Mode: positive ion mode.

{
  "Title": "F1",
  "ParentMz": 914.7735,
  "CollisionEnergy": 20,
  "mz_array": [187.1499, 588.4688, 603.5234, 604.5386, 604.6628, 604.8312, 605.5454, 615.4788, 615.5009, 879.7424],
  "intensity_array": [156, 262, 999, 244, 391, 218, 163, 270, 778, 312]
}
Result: Tentative composition C57H104NO7+. RT = 7.5 min.
Peaks: 879.7424: C57H99O6+ (loss of H2O + NH3); 615.5009: C39H67O5+; 603.5234: C38H69NO4+•

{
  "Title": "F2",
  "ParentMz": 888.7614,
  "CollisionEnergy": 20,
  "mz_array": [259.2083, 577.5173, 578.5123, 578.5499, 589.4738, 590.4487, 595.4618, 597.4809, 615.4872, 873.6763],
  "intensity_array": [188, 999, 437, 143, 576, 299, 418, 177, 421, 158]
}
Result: Tentative composition C55H102NO7+. This scan alone may not settle the call. RT = 7.4 min.
Peaks: 615.4872: C38H65NO5+•; 578.5499: C37H72NO3+; 578.5123: C36H68NO4+; 577.5173: C37H69O4+

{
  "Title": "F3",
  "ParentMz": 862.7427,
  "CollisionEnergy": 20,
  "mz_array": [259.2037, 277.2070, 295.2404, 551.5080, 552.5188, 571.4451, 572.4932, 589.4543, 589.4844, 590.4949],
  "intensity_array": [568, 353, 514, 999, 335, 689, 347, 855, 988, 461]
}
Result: Composition C53H100NO7+; not identified further. This scan alone may not settle the call. RT = 7.4 min

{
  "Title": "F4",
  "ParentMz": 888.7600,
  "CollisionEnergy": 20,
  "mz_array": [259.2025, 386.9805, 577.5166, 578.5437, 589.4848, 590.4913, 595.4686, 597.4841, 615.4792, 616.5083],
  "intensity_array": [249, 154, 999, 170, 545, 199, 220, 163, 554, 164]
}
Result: Tentative composition C55H102NO7+. This scan alone may not settle the call. RT = 7.5 min

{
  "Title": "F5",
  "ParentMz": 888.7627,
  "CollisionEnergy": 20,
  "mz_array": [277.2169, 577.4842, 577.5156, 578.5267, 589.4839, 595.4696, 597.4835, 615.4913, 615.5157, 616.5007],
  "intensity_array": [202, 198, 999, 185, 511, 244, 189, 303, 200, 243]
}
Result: Tentative composition C55H102NO7+. This scan alone may not settle the call. RT = 7.4 min

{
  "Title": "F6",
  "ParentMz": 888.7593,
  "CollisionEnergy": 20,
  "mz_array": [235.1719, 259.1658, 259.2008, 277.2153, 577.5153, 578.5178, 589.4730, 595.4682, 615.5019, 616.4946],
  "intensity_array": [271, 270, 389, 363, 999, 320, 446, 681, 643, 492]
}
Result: Tentative composition C55H102NO7+. This scan alone may not settle the call. RT = 7.4 min

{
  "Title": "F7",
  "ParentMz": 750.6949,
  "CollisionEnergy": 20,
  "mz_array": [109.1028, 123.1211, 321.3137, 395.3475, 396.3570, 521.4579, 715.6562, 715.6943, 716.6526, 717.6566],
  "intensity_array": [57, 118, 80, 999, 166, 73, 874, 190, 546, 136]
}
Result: Tentative composition C47H92NO5+. This scan alone may not settle the call. RT = 7.5 min

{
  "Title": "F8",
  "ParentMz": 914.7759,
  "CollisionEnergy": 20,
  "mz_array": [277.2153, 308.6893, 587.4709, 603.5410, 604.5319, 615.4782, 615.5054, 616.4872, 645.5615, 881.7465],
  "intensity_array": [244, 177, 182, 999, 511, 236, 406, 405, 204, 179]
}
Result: Tentative composition C57H104NO7+. RT = 7.5 min.
Peaks: 881.7465: C56H99NO6+•; 604.5319: C38H70NO4+; 277.2153: C18H29O2+

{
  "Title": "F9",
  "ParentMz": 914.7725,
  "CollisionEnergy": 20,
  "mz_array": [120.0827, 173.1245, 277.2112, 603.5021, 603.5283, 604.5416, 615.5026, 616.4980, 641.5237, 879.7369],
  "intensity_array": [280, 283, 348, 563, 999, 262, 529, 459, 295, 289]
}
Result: Composition C57H104NO7+; not identified further. This scan alone may not settle the call. RT = 7.5 min

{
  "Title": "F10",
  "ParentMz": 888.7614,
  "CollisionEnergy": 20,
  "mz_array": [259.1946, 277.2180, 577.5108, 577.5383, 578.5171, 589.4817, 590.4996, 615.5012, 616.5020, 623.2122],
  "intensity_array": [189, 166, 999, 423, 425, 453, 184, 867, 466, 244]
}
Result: Tentative composition C55H102NO7+. This scan alone may not settle the call. RT = 7.5 min

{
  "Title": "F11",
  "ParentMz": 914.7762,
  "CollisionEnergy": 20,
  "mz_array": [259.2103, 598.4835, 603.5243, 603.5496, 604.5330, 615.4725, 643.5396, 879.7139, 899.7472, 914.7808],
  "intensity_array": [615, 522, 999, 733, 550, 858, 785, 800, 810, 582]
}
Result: Composition C57H104NO7+; not identified further. This scan alone may not settle the call. RT = 7.5 min

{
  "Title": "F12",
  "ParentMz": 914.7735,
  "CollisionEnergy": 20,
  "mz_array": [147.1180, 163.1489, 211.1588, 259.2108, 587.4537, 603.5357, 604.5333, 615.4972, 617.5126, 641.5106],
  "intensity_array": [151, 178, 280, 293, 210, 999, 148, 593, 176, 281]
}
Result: Tentative composition C57H104NO7+. RT = 7.5 min.
Peaks: 617.5126: C39H69O5+; 615.4972: C39H67O5+; 603.5357: C39H71O4+; 587.4537: C36H61NO5+•; 163.1489: C12H19+

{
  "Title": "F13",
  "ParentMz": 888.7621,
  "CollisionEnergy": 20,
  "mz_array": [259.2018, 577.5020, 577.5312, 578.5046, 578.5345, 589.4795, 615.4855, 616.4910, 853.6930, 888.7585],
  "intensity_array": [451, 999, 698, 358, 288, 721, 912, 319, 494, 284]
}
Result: Composition C55H102NO7+; not identified further. This scan alone may not settle the call. RT = 7.4 min

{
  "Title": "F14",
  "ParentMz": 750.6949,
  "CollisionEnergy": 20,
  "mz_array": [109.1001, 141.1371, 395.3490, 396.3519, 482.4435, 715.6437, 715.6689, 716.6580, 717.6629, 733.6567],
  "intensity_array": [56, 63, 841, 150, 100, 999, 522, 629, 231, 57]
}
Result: Tentative composition C47H92NO5+. RT = 7.5 min

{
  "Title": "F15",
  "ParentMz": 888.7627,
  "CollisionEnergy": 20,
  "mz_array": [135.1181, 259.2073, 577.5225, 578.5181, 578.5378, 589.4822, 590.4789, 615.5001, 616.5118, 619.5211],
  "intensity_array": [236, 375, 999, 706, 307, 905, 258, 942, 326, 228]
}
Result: Tentative composition C55H102NO7+. This scan alone may not settle the call. RT = 7.4 min

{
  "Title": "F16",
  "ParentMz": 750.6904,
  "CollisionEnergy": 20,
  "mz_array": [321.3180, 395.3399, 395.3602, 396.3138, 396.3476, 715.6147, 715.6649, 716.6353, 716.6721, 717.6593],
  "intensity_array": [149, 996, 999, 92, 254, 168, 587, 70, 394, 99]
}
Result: Tentative composition C47H92NO5+. This scan alone may not settle the call. RT = 7.5 min

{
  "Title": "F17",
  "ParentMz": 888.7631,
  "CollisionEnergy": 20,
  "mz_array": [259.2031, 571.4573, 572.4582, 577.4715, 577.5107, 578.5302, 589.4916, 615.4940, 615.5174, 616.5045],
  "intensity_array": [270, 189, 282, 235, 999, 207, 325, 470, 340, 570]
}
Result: Tentative composition C55H102NO7+. This scan alone may not settle the call. RT = 7.4 min

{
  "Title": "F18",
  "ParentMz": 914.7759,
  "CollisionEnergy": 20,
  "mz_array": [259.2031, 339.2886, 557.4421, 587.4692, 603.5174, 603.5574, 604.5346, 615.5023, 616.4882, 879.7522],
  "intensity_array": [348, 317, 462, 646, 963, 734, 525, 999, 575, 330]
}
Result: Tentative composition C57H104NO7+. RT = 7.5 min

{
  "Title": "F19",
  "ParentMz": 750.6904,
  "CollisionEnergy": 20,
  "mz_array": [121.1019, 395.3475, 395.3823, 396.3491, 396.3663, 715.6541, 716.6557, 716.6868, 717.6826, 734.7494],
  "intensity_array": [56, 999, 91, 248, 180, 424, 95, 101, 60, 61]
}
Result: Tentative composition C47H92NO5+. This scan alone may not settle the call. Much of the strong signal is not assigned to this ion. RT = 7.5 min

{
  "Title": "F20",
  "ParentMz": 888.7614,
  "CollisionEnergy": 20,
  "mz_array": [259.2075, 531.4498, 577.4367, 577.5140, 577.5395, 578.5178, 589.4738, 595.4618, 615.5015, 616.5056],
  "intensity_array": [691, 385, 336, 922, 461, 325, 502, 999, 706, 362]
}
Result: Tentative composition C55H102NO7+. This scan alone may not settle the call. RT = 7.4 min

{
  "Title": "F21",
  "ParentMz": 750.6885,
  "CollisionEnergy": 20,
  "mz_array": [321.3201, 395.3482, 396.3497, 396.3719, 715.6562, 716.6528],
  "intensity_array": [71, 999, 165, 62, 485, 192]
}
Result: Tentative composition C47H92NO5+. This scan alone may not settle the call. RT = 7.5 min

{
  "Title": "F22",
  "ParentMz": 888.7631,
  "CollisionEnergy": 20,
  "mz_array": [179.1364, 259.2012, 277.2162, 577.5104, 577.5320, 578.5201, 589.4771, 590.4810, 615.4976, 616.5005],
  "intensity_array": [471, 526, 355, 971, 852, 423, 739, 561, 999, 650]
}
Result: Tentative composition C55H102NO7+. This scan alone may not settle the call. RT = 7.4 min

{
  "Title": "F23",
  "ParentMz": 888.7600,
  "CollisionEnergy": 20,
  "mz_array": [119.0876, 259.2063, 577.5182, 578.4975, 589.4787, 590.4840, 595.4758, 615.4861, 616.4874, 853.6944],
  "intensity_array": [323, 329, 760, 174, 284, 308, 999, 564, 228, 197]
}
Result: Tentative composition C55H102NO7+. This scan alone may not settle the call. RT = 7.4 min

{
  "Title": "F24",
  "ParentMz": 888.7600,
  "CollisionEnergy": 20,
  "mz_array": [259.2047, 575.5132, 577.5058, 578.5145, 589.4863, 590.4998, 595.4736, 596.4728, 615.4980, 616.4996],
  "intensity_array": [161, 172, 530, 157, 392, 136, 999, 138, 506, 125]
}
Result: Tentative composition C55H102NO7+. RT = 7.4 min.
Peaks: 615.4980: C39H67O5+; 590.4998: C33H68NO7+; 578.5145: C36H68NO4+; 577.5058: C33H69O7+; 259.2047: C18H27O+

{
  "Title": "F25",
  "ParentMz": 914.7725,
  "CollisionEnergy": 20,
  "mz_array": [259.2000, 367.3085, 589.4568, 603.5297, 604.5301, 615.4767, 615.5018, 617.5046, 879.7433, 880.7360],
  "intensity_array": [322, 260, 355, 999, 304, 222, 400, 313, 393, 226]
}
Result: Composition C57H104NO7+; not identified further. This scan alone may not settle the call. RT = 7.5 min

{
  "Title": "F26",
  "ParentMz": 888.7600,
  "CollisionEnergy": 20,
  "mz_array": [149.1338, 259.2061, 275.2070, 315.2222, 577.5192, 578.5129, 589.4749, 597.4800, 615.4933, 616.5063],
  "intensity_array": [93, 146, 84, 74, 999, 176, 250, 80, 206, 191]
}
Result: Tentative composition C55H102NO7+. RT = 7.5 min.
Peaks: 616.5063: C39H68O5+•; 578.5129: C36H68NO4+; 577.5192: C37H69O4+; 259.2061: C18H27O+

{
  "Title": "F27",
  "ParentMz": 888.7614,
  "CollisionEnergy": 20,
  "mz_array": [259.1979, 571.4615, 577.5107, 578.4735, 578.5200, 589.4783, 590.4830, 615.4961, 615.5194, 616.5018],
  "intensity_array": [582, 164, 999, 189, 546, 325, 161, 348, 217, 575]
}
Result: Tentative composition C55H102NO7+. This scan alone may not settle the call. RT = 7.5 min

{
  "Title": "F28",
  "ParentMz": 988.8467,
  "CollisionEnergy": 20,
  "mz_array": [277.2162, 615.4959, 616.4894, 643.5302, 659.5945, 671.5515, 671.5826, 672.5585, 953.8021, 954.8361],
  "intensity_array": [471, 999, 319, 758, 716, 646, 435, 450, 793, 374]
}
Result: Tentative composition C61H114NO8+. RT = 7.3 min.
Peaks: 672.5585: C42H74NO5+; 671.5826: C40H79O7+; 671.5515: C42H73NO5+•; 659.5945: C43H79O4+; 643.5302: C41H71O5+; 615.4959: C39H67O5+; 277.2162: C18H29O2+

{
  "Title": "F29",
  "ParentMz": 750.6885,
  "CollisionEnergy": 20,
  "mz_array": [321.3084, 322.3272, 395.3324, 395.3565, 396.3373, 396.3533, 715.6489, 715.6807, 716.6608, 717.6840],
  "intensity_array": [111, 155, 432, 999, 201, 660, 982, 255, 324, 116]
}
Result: Composition C47H92NO5+; not identified further. This scan alone may not settle the call. RT = 7.5 min

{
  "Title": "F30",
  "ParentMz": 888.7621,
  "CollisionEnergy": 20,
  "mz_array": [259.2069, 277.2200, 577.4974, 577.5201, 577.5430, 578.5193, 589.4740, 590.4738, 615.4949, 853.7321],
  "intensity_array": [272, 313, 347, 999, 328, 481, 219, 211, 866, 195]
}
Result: Tentative composition C55H102NO7+. This scan alone may not settle the call. RT = 7.4 min

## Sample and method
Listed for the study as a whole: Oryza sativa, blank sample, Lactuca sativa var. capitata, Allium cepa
Mass spectrometer: Waters Xevo G2 Q-Tof
Run details: tissue: seed; organism: Brassica napus
Dataset: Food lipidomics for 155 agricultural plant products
